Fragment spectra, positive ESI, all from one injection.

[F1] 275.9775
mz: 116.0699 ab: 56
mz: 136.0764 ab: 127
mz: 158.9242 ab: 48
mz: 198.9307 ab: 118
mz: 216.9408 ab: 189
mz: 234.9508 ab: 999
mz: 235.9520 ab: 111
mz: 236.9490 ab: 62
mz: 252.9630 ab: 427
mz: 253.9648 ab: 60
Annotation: Likely inorganic or metal-containing ion. Confidence 0.80. Observed at 133 s.

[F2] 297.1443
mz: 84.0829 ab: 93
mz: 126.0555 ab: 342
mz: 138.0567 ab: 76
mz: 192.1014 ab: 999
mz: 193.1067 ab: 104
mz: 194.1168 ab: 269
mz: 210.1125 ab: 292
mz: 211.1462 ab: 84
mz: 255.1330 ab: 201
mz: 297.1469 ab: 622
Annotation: Losses from the precursor: C2H2O to 255.1330. Tentative formulas, best first: C14H21N2O5+, score 0.92. If right, neutral C14H20N2O5, [M+H]+. Under C14H21N2O5+: peaks explained: 255.1330 C12H19N2O4+, 210.1125 C11H16NO3+, 194.1168 C11H16NO2+, 192.1014 C11H14NO2+, 126.0555 C6H8NO2+. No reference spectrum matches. Observed at 137 s.

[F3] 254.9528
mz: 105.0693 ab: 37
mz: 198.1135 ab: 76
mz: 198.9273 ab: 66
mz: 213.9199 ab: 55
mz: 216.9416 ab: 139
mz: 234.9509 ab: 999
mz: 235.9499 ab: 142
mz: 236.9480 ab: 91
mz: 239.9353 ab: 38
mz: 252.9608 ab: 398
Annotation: Likely inorganic or metal-containing ion. Confidence 0.80. Observed at 140 s.

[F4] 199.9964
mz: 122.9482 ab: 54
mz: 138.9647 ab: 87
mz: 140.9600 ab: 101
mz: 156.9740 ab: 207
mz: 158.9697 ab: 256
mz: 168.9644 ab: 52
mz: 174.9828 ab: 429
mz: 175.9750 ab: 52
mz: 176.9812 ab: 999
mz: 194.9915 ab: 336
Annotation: Likely inorganic or metal-containing ion. Confidence 0.80. Observed at 151 s.

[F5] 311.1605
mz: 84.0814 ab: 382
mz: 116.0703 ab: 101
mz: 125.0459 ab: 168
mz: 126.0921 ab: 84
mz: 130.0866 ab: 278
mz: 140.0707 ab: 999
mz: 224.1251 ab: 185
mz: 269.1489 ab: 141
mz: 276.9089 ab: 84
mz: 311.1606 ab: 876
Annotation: C15H23N2O5+; most likely C15H22N2O5 as [M+H]+. No structure assigned. Confidence 0.89. Observed at 158 s.
Possible structures for C15H22N2O5 [M+H]+ (probability): COc1cn(CCCCC(NC(C)=O)C(=O)O)c(C)cc1=O (in silico) 0.07; CCc1c(O)c(=O)ccn1CCCCC(NC(C)=O)C(=O)O (in silico) 0.03; other 0.90
Fragment ions: 311.1606 precursor; 269.1489 C13H21N2O4+; 140.0707 C7H10NO2+; 130.0866 C6H12NO2+; 126.0921 C7H12NO+; 116.0703 C5H10NO2+; 84.0814 C5H10N+

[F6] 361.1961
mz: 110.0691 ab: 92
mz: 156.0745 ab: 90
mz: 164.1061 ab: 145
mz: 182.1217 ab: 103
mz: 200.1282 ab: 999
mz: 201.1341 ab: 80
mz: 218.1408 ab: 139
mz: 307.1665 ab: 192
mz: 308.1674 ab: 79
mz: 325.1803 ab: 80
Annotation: C16H29N2O7+; most likely C16H28N2O7 as [M+H]+. No structure assigned. This scan alone may not settle the call. Confidence 0.81. Observed at 165 s.
Fragment ions: 218.1408 C13H18N2O+•; 200.1282 C10H18NO3+; 164.1061 C10H14NO+

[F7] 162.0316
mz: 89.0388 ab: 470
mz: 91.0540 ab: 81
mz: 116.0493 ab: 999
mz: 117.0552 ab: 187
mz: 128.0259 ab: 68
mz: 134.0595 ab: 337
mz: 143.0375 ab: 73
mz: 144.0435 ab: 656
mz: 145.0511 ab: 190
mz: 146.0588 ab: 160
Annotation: Small ions: 89.0388 C7H5+. No confident formula. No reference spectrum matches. Observed at 168 s.

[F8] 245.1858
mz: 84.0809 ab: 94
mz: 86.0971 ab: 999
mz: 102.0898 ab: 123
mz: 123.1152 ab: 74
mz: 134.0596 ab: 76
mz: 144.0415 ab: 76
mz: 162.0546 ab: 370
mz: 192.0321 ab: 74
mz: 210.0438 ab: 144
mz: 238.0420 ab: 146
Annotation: Tentatively H-Leu-Ile-OH, CCC(C)C(NC(=O)C(N)CC(C)C)C(=O)O or a related isomer (C12H24N2O3, [M+H]+). Likely class: Carboxylic acids and derivatives. Confidence 0.57. Observed at 171 s.
Possible structures for C12H24N2O3 [M+H]+ (probability): Isoleucylisoleucine, CCC(C)C(N)C(=O)NC(C(=O)O)C(C)CC 0.11; H-Leu-Ile-OH, CCC(C)C(NC(=O)C(N)CC(C)C)C(=O)O 0.04; other 0.85
Fragment ions: 134.0596 C8H8NO+; 86.0971 C5H12N+; 84.0809 C5H10N+

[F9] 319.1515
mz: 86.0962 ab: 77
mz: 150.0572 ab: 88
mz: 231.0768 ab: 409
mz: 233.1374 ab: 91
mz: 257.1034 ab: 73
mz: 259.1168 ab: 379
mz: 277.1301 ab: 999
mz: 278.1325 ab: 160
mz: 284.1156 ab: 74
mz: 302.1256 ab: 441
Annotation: Ion formula probably C14H19N6O3+. This scan alone may not settle the call. Confidence 0.75. Observed at 173 s.
Fragment ions: 302.1256 C14H16N5O3+; 277.1301 C13H17N4O3+; 257.1034 C13H13N4O2+; 231.0768 C12H11N2O3+; 86.0962 C5H12N+

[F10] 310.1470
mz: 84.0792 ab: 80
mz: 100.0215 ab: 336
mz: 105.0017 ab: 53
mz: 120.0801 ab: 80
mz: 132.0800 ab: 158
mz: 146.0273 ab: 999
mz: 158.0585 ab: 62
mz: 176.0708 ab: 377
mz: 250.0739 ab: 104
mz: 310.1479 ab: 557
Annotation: Tentative formulas, best first: C16H24NO3S+, score 0.28. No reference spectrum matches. Observed at 178 s.

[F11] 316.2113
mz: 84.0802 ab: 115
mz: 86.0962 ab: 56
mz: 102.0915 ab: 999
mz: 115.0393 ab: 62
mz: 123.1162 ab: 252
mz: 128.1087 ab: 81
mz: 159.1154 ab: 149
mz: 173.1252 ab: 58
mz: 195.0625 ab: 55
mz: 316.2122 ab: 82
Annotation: C16H30NO5+; most likely C16H29NO5 as [M+H]+. No structure assigned. Confidence 0.87. Observed at 181 s.
Possible structures for C16H29NO5 [M+H]+ (probability): COC(=O)CCC(=O)OCCN1C(C)(C)CC(O)CC1(C)C 0.11; CC1(C)CC(OC(=O)CCCC(=O)O)CC(C)(C)N1CCO (in silico) 0.03; COC(=O)CCC(=O)OC1CC(C)(C)N(CCO)C(C)(C)C1 (in silico) 0.03; other 0.83
Fragment ions: 316.2122 precursor; 123.1162 C9H15+; 115.0393 C5H7O3+; 102.0915 C5H12NO+; 86.0962 C5H12N+; 84.0802 C5H10N+

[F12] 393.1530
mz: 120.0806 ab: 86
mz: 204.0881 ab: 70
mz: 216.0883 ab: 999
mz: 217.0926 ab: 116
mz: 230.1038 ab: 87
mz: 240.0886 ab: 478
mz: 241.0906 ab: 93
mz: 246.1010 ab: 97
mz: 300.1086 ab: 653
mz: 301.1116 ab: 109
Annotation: Tentatively COC(=O)NC(C(=O)OC)C(O)Cc1c(C)nc2n(C)c3nc[nH]c3c(=O)n12 (C16H20N6O6, [M+H]+). Confidence 0.64. Observed at 188 s.
Possible structures for C16H20N6O6 [M+H]+ (probability): COC(=O)NC(C(=O)OC)C(O)Cc1c(C)nc2n(C)c3nc[nH]c3c(=O)n12 0.64; COC(=O)NC(CC(O)c1c(C)nc2n(C)c3nc[nH]c3c(=O)n12)C(=O)OC (in silico) 0.03; other 0.33
Fragment ions: 300.1086 C14H14N5O3+; 240.0886 C12H10N5O+; 230.1038 C11H12N5O+; 216.0883 C10H10N5O+; 204.0881 C9H10N5O+; 120.0806 C8H10N+

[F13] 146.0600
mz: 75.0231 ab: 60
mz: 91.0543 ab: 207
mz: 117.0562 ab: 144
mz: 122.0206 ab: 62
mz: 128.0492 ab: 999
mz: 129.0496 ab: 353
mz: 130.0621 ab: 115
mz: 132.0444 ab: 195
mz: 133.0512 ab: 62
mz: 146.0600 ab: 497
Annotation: Ion formula probably C9H8NO+. Possibly formed in the source. Confidence 0.85. Observed at 190 s.
Fragment ions: 146.0600 precursor; 132.0444 C8H6NO+; 128.0492 C9H6N+; 91.0543 C7H7+

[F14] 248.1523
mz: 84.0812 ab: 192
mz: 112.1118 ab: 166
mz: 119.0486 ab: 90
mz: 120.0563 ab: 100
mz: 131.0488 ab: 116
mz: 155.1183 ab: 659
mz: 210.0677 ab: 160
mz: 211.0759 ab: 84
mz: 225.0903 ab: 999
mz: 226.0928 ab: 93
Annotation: Small ions: 155.1183 C8H15N2O+, 112.1118 C7H14N+, 84.0812 C5H10N+. Often a marker: 84.0812 (lysine or pipecolate immonium); isomers are possible. No confident formula. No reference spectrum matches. Observed at 193 s.

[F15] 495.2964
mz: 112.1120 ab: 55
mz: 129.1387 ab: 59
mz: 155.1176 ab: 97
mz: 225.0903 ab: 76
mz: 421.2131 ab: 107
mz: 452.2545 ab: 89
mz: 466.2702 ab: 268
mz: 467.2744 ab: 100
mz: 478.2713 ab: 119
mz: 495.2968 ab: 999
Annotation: C28H39N4O4+; most likely C28H38N4O4 as [M+H]+. No structure assigned. Confidence 0.77. Observed at 194 s.
Possible structures for C28H38N4O4 [M+H]+ (probability): O=C1CC2NCCCNCCCCN(CCCN1)C(=O)CCc1ccc(O)c(c1)Oc1ccc2cc1 (in silico) 0.17; other 0.83
Fragment ions: 495.2968 precursor; 478.2713 C28H36N3O4+; 466.2702 C27H36N3O4+; 452.2545 C26H34N3O4+; 421.2131 C25H29N2O4+; 225.0903 C15H13O2+; 155.1176 C8H15N2O+; 129.1387 C7H17N2+; 112.1120 C7H14N+

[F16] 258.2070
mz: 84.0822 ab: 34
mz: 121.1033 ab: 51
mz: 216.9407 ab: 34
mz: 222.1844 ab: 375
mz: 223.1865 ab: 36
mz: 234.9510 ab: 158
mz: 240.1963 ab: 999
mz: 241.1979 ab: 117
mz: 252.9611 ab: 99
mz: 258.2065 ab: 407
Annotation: C14H28NO3+; most likely C14H27NO3 as [M+H]+. No structure assigned. This scan alone may not settle the call. Confidence 0.86. Observed at 200 s.
Possible structures for C14H27NO3 [M+H]+ (probability): CC1NC(CCCCCCCC(=O)O)CCC1O 0.10; other 0.90
Fragment ions: 258.2065 precursor; 240.1963 C14H26NO2+; 222.1844 C14H24NO+

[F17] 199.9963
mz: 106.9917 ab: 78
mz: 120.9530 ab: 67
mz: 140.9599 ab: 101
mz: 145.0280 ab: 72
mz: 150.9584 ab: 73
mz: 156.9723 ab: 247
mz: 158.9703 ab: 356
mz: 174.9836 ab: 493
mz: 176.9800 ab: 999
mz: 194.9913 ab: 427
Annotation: Likely inorganic or metal-containing ion. Confidence 0.80. Observed at 211 s.

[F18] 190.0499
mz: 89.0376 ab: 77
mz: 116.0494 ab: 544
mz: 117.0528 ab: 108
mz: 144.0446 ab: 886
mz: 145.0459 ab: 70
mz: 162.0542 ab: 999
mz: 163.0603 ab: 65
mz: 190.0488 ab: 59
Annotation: Likely Kynurenic acid, O=C(O)c1cc(=O)c2ccccc2[nH]1 (C10H7NO3, [M+H]+). Confidence 0.78. Observed at 225 s.
Possible structures for C10H7NO3 [M+H]+ (probability): Kynurenic acid, O=C(O)c1cc(=O)c2ccccc2[nH]1 0.78; 8-hydroxy-2-quinolinecarboxylic acid, O=C(O)c1ccc2cccc(O)c2n1 0.05; other 0.17
Fragment ions: 190.0488 precursor; 162.0542 C9H8NO2+; 144.0446 C9H6NO+; 116.0494 C8H6N+; 89.0376 C7H5+

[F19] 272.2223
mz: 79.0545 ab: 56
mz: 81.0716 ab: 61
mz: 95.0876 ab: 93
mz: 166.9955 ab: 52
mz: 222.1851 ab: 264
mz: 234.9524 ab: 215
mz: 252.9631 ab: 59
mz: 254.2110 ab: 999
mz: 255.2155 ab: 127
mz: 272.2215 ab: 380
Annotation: Ion formula probably C15H30NO3+. The call may need more than this one scan. Confidence 0.66. Observed at 232 s.
Possible structures for C15H29NO3 [M+H]+ (probability): 3-(dodecanoylamino)propanoic acid, CCCCCCCCCCCC(=O)NCCC(=O)O 0.44; other 0.56
Fragment ions: 272.2215 precursor; 254.2110 C15H28NO2+; 222.1851 C14H24NO+; 79.0545 C6H7+

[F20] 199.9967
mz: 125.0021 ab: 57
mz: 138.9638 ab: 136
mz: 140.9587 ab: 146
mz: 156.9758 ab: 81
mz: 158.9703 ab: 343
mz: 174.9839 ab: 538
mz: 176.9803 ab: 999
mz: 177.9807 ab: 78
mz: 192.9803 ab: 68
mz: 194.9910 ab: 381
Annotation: Likely inorganic or metal-containing ion. Confidence 0.80. Observed at 242 s.

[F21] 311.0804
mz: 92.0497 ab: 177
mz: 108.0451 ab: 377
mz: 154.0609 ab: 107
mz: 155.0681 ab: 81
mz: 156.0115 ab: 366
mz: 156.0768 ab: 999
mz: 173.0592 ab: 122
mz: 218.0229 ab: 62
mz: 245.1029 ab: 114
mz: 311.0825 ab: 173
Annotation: Likely Sulfadimethoxine, COc1cc(NS(=O)(=O)c2ccc(N)cc2)nc(OC)n1 (C12H14N4O4S, [M+H]+). Likely class: Benzene and substituted derivatives. Confidence 0.79. Observed at 251 s.
Possible structures for C12H14N4O4S [M+H]+ (probability): Sulfadimethoxine, COc1cc(NS(=O)(=O)c2ccc(N)cc2)nc(OC)n1 0.79; sulphamoprine, COc1cc(OC)nc(NS(=O)(=O)c2ccc(N)cc2)n1 0.09; Sulfadoxine, COc1ncnc(NS(=O)(=O)c2ccc(N)cc2)c1OC 0.05; other 0.07
Fragment ions: 311.0825 precursor; 245.1029 C12H13N4O2+; 218.0229 C6H8N3O4S+; 156.0768 C6H10N3O2+; 156.0115 C6H6NO2S+; 154.0609 C6H8N3O2+; 108.0451 C6H6NO+; 92.0497 C6H6N+

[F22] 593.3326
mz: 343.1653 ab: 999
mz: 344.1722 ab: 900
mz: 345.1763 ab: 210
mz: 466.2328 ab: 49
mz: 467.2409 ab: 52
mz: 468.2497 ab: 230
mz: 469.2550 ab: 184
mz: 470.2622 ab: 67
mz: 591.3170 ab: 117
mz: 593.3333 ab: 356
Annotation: C33H45N4O6+; most likely C33H44N4O6 as [M+H]+. No structure assigned. Confidence 0.88. Observed at 261 s.
Possible structures for C33H44N4O6 [M+H]+ (probability): CCC1=C(C)C(=O)NC1CC1=NC(=Cc2[nH]c(CC3NC(=O)C(CC)C3C)c(C)c2CCC(=O)O)C(CCC(=O)O)=C1C (in silico) 0.12; CCC=C(C)C(Cc1[nH]c(C=C2N=C(CC3NC(=O)C(C)=C3CC)C(C)=C2CCC(=O)O)c(CCC(=O)O)c1C)NC=O 0.04; other 0.84
Fragment ions: 593.3333 precursor; 468.2497 C26H34N3O5+; 466.2328 C26H32N3O5+; 344.1722 C19H24N2O4+•; 343.1653 C19H23N2O4+

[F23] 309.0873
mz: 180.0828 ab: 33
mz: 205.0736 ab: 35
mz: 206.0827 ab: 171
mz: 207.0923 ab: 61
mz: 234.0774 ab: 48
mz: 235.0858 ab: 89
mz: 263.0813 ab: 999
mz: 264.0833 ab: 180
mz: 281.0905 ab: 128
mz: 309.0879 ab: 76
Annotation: Ion formula probably C17H13N2O4+. The call may need more than this one scan. Confidence 0.72. Observed at 261 s.
Possible structures for C17H12N2O4 [M+H]+ (probability): Flazin, O=C(O)c1cc2c([nH]c3ccccc32)c(-c2ccc(CO)o2)n1 0.27; Chaetominedione, O=c1[nH]c(=O)c(-c2ccc(CO)o2)c2[nH]c3ccccc3cc1-2 0.05; other 0.68
Fragment ions: 309.0879 precursor; 263.0813 C16H11N2O2+; 235.0858 C15H11N2O+; 207.0923 C14H11N2+

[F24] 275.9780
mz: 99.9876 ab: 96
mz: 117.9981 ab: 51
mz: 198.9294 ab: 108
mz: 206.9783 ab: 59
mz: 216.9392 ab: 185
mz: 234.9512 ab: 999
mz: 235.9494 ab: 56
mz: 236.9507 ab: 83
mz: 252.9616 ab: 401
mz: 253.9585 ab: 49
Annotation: Likely inorganic or metal-containing ion. Confidence 0.80. Observed at 262 s.

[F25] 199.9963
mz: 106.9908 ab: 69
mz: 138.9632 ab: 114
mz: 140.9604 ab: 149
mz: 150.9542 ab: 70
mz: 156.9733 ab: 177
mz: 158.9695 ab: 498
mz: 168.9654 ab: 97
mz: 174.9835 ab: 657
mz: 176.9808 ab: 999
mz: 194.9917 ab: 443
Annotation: Likely inorganic or metal-containing ion. Confidence 0.80. Observed at 264 s.

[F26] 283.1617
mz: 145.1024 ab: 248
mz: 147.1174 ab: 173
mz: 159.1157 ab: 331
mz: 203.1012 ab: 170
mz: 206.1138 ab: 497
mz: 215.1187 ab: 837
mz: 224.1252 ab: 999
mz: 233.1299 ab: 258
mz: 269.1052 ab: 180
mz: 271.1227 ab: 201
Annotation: No confident formula. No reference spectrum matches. Observed at 303 s.

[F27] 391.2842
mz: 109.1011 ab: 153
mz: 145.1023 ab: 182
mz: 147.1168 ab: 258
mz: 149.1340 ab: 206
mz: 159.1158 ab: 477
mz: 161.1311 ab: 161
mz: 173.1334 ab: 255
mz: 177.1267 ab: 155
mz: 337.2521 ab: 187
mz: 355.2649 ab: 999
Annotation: The ion is C24H39O4+. This scan alone may not settle the call. Observed at 306 s.

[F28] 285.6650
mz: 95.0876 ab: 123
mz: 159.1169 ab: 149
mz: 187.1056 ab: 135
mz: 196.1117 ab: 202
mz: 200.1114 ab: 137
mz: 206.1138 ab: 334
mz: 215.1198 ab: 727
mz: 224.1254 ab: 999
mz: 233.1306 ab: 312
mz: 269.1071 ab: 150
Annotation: No confident formula. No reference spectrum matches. Observed at 306 s.

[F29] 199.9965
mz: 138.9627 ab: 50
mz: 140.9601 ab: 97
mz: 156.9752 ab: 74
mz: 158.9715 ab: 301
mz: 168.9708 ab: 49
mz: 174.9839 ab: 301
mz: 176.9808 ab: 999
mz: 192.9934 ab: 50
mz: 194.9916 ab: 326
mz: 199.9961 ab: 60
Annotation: Likely inorganic or metal-containing ion. Confidence 0.80. Observed at 316 s.

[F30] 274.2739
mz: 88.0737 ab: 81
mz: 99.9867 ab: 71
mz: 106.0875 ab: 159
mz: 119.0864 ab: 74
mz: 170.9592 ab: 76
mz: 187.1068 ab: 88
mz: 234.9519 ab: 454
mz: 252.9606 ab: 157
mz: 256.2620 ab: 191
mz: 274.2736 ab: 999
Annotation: The ion is C16H36NO2+. This scan alone may not settle the call. Observed at 333 s.

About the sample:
Source: Mus musculus
Acquired on: maXis
Preparation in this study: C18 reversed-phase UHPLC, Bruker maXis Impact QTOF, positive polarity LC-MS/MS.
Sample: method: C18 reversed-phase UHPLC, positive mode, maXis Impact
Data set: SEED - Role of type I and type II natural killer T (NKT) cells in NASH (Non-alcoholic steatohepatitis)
